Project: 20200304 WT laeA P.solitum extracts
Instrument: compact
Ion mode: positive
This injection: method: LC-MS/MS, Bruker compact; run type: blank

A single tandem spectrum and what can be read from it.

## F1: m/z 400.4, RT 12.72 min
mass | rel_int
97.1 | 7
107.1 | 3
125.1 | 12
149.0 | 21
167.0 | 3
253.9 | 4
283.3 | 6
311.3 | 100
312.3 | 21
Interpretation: Tentative composition C24H50NO3+.
